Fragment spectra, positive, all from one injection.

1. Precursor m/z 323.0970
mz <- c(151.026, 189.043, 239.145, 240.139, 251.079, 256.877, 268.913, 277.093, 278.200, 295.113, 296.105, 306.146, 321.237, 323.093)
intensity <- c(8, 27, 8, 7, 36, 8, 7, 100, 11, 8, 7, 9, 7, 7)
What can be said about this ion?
Mass differences fit CH2O2 to 277.093. Candidate ion formulas, none certain: C13H15N4O6+ 0.12. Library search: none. Eluted at 1.5 min.

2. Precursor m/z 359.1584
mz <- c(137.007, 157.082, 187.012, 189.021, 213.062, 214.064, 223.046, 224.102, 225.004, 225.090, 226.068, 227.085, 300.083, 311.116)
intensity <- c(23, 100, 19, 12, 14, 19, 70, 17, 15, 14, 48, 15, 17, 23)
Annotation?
Mass differences fit C3H9N to 300.083. No confident formula. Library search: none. Eluted at 1.0 min.

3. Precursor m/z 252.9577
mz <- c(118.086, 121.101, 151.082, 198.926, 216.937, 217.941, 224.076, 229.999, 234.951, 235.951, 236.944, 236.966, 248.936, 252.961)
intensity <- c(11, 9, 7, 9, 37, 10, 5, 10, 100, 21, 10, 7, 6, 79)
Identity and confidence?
Reads as inorganic or metal-containing ion. Estimated probability 0.80. Eluted at 1.6 min.

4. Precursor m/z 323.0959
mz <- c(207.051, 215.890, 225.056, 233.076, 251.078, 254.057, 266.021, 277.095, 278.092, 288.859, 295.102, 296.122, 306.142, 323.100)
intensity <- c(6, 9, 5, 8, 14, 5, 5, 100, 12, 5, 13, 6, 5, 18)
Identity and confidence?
Tentative composition C16H16N2NaO4+. Estimated probability 0.61. Eluted at 1.4 min.
Annotated peaks: 323.100 C16H16N2NaO4+ (precursor) | 295.102 C15H16N2NaO3+ (CO lost) | 277.095 C15H14N2NaO2+ (CH2O2 lost) | 251.078 C13H12N2NaO2+ (C3H4O2 lost) | 225.056 C14H9O3+ (C2H7N2NaO lost)

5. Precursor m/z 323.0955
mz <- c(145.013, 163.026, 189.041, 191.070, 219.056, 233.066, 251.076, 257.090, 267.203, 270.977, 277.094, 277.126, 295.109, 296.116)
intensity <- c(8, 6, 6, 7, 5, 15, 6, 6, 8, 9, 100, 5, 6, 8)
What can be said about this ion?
Candidate ion formulas, none certain: C12H19O10+ 0.39. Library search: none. Eluted at 1.5 min.

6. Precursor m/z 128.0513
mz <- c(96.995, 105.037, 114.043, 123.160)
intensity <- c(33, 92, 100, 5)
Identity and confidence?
The ion is C6H10NS+. This scan alone may not settle the call. Much of the strong signal is not assigned to this ion. Eluted at 1.2 min.

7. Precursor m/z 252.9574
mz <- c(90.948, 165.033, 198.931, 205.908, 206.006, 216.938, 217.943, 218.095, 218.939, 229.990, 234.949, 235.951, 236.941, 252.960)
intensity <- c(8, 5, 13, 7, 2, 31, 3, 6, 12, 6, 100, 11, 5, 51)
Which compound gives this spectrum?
Reads as inorganic or metal-containing ion. This scan alone may not settle the call. Estimated probability 0.78. Eluted at 1.3 min.

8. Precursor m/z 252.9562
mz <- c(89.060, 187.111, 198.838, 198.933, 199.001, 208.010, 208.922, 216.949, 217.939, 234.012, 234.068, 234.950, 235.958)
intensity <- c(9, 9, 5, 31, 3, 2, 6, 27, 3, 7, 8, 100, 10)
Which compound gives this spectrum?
Reads as inorganic or metal-containing ion. This scan alone may not settle the call. Estimated probability 0.74. Eluted at 1.2 min.

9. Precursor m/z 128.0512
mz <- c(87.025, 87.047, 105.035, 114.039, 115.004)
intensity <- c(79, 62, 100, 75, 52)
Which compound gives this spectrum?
The ion is C6H10NS+. Eluted at 1.2 min.

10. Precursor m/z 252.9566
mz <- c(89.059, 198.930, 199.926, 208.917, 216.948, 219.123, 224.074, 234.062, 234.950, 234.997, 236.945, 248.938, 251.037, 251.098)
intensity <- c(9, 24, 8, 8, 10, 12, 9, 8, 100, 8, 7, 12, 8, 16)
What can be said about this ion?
Reads as inorganic or metal-containing ion. This scan alone may not settle the call. Estimated probability 0.51. Eluted at 1.2 min.

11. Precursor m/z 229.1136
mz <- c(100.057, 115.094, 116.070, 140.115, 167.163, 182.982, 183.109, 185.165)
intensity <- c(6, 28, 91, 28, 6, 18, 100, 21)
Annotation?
Mass differences fit CH2O2 to 183.109. Fragments with one fitting formula: 116.070 C5H10NO2+. No confident formula. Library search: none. Eluted at 1.4 min.

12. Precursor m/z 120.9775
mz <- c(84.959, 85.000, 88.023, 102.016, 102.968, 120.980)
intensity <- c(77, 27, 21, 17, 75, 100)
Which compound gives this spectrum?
Mass differences fit H2O to 102.968, HCl to 85.000. No confident formula. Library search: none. Eluted at 1.2 min.

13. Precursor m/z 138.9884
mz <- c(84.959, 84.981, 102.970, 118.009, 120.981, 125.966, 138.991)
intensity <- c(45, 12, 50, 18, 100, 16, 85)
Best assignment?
Reads as inorganic or metal-containing ion. This scan alone may not settle the call. Estimated probability 0.72. Eluted at 1.3 min.

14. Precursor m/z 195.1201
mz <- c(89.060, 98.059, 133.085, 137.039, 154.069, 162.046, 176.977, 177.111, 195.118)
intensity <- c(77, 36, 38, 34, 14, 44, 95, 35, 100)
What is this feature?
Mass differences fit H2O to 177.111. No confident formula. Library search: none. Eluted at 1.2 min.

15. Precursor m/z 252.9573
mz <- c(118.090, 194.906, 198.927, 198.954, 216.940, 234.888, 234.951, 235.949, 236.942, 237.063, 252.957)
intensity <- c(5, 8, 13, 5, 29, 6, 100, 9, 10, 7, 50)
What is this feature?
Reads as inorganic or metal-containing ion. Estimated probability 0.80. Eluted at 1.6 min.

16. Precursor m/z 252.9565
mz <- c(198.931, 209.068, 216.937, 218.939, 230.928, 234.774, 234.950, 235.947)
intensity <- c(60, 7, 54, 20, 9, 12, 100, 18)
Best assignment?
Reads as inorganic or metal-containing ion. Estimated probability 0.80. Eluted at 1.5 min.

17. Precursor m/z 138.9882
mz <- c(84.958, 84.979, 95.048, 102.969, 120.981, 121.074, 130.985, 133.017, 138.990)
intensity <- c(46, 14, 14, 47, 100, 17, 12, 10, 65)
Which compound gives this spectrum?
Reads as inorganic or metal-containing ion. This scan alone may not settle the call. Estimated probability 0.76. Eluted at 1.5 min.

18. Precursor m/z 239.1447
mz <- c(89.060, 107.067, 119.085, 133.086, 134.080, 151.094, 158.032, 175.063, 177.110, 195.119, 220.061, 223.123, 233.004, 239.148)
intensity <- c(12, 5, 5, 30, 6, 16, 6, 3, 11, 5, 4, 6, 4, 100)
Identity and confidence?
Fragments with one fitting formula: 89.060 C4H9O2+. No confident formula. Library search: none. Eluted at 1.4 min.

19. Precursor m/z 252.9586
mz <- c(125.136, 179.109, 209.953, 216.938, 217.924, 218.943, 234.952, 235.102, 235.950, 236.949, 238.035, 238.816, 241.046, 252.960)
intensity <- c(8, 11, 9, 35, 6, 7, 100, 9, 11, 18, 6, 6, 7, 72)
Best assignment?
Reads as inorganic or metal-containing ion. Estimated probability 0.80. Eluted at 1.2 min.

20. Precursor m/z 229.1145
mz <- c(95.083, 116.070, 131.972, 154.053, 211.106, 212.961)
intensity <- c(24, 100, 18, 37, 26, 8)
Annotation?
Mass differences fit H2O to 211.106. Fragments with one fitting formula: 116.070 C5H10NO2+. No confident formula. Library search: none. Eluted at 1.3 min.

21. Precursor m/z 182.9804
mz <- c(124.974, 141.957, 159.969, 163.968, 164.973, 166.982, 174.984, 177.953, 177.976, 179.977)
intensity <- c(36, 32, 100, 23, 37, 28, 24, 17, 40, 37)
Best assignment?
Reads as inorganic or metal-containing ion. This scan alone may not settle the call. Estimated probability 0.77. Eluted at 1.5 min.

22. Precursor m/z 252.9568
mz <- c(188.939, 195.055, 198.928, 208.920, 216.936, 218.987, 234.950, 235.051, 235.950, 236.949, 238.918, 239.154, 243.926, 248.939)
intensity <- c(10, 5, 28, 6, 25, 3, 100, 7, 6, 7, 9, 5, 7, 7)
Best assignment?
Reads as inorganic or metal-containing ion. Estimated probability 0.80. Eluted at 1.6 min.

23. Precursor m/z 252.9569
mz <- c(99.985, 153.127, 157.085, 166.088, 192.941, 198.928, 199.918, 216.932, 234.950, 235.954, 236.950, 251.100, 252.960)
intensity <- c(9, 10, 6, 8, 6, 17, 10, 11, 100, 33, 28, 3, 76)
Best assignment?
Reads as inorganic or metal-containing ion. Estimated probability 0.80. Eluted at 1.2 min.

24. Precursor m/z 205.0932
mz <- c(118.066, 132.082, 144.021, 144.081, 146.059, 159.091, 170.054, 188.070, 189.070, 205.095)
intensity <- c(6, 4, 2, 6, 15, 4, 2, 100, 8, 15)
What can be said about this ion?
Candidate ion formulas, none certain: C9H12F3N2+ 0.20. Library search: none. Eluted at 1.4 min.

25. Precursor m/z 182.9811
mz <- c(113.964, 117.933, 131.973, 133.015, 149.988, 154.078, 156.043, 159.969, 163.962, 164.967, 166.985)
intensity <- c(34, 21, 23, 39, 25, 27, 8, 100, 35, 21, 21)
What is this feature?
Reads as inorganic or metal-containing ion. This scan alone may not settle the call. Estimated probability 0.53. Eluted at 1.3 min.

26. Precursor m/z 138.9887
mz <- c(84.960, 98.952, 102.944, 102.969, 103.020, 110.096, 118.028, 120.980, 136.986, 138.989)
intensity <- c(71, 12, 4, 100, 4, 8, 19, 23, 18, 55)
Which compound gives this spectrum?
Reads as inorganic or metal-containing ion. This scan alone may not settle the call. Estimated probability 0.77. Eluted at 1.6 min.

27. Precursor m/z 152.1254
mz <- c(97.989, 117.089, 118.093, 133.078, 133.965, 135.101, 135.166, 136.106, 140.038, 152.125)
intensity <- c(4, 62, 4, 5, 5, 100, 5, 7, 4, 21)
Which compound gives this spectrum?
Mass differences fit H2O + NH3 to 117.089. No confident formula. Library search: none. Eluted at 1.1 min.

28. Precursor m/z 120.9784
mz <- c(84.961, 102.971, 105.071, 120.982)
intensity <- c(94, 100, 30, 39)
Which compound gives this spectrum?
Reads as inorganic or metal-containing ion. This scan alone may not settle the call. Estimated probability 0.78. Eluted at 1.2 min.

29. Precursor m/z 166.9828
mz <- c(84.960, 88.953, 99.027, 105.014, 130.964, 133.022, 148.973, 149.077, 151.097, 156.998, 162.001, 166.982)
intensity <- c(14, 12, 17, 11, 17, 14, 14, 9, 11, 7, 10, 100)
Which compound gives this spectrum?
Reads as inorganic or metal-containing ion. This scan alone may not settle the call. Estimated probability 0.72. Eluted at 1.3 min.

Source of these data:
Species: Homo sapiens
Acquired on: maXis
Study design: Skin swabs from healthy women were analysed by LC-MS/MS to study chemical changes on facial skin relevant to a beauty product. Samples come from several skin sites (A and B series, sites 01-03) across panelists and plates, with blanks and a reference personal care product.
Extract: ethanol-water 1:1
Clinical group: healthy
Method: C18 reverse phase, ESI positive, maXis
Material: facial skin swab
Study: Shiseido skin samples
